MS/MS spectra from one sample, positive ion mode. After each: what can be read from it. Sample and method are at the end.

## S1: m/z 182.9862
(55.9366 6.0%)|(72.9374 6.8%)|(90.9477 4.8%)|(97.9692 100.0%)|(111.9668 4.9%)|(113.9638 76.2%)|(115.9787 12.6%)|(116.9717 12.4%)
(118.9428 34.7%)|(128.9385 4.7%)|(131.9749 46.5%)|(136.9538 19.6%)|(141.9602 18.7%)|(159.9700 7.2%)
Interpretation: Reads as inorganic or metal-containing ion. RT 3 s.

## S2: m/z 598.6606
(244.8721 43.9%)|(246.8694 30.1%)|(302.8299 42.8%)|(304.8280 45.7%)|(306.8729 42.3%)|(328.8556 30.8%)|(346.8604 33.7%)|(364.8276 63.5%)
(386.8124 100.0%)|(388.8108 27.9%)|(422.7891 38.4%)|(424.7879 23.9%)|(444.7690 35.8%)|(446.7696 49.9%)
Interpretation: Reads as inorganic or metal-containing ion. RT 18 s.

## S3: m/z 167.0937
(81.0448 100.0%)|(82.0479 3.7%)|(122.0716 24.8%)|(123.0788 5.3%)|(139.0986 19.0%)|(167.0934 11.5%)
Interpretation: [M+H]+ of C7H10N4O; best candidate, uncertain: 4-amino-5-formamidomethyl-2-methylpyrimidine, Cc1ncc(CNC=O)c(N)n1. RT 20 s.
Possible structures for C7H10N4O [M+H]+ (probability): 4-amino-5-formamidomethyl-2-methylpyrimidine, Cc1ncc(CNC=O)c(N)n1 (0.65); none of these (0.35)
Fragment ions: 81.0448 = C4H5N2+; 122.0716 = C6H8N3+; 139.0986 = C6H11N4+; 167.0934 = C7H11N4O+ (precursor)

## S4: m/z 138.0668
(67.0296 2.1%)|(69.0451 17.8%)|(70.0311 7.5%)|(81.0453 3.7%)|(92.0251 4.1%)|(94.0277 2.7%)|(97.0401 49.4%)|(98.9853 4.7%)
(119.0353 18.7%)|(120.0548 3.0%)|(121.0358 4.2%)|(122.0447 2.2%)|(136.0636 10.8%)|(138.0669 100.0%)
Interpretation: Ion formula probably C6H8N3O+. RT 24 s.
Fragment ions: 67.0296 = C3H3N2+; 69.0451 = C3H5N2+; 81.0453 = C4H5N2+; 92.0251 = C4H2N3+; 94.0277 = C5H4NO+; 97.0401 = C4H5N2O+; 120.0548 = C6H6N3+

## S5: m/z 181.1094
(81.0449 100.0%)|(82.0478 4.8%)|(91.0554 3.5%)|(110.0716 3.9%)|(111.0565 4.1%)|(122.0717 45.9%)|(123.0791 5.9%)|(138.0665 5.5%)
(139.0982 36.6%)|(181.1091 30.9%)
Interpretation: [M+H]+ of C8H12N4O; best candidate, uncertain: N-[(4-amino-2-methylpyrimidin-5-yl)methyl]acetamide, CC(=O)NCc1cnc(C)nc1N. RT 25 s.
Possible structures for C8H12N4O [M+H]+ (probability): N-[(4-amino-2-methylpyrimidin-5-yl)methyl]acetamide, CC(=O)NCc1cnc(C)nc1N (0.57); none of these (0.43)
Fragment ions: 81.0449 = C4H5N2+; 111.0565 = C5H7N2O+; 122.0717 = C6H8N3+; 138.0665 = C6H8N3O+; 139.0982 = C6H11N4+; 181.1091 = C8H13N4O+ (precursor)

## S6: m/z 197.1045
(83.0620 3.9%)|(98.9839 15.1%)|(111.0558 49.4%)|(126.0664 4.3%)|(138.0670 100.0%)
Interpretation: Ion formula probably C8H13N4O2+. RT 29 s.
Fragment ions: 111.0558 = C5H7N2O+; 126.0664 = C5H8N3O+; 138.0670 = C6H8N3O+

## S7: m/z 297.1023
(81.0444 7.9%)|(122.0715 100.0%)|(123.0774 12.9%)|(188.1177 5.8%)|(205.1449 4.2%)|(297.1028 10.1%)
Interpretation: Ion formula probably C12H17N4O3S+. RT 51 s.
Fragment ions: 81.0444 = C4H5N2+; 122.0715 = C6H8N3+; 188.1177 = C11H14N3+; 205.1449 = C11H17N4+; 297.1028 = C12H17N4O3S+ (precursor)

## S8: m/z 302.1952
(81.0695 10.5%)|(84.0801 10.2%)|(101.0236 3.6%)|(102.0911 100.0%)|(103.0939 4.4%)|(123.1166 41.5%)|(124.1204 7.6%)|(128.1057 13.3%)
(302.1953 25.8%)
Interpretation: [M+H]+ of C15H27NO5; best candidate, uncertain: CC1(C)CC(OC(=O)CCC(=O)O)CC(C)(C)N1CCO. RT 150 s.
Possible structures for C15H27NO5 [M+H]+ (probability): CC1(C)CC(OC(=O)CCC(=O)O)CC(C)(C)N1CCO (0.66); CC1(C)CC(O)CC(C)(C)N1CCOC(=O)CCC(=O)O (0.05); CCON1C(C)(C)CC(OC(=O)CCC(=O)O)CC1(C)C (0.04); CC(O)N1C(C)(C)CC(OC(=O)CCC(=O)O)CC1(C)C (0.03); none of these (0.22)
Fragment ions: 81.0695 = C6H9+; 84.0801 = C5H10N+; 102.0911 = C5H12NO+; 123.1166 = C9H15+; 128.1057 = C7H14NO+; 302.1953 = C15H28NO5+ (precursor)

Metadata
Sample origin: Leptospira
Acquired on: maXis
Medium: EMJH
Extract: 2.5 mL culture volume extracted
Method: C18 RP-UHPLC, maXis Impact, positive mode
Tags: seed grants, leptospira
MassIVE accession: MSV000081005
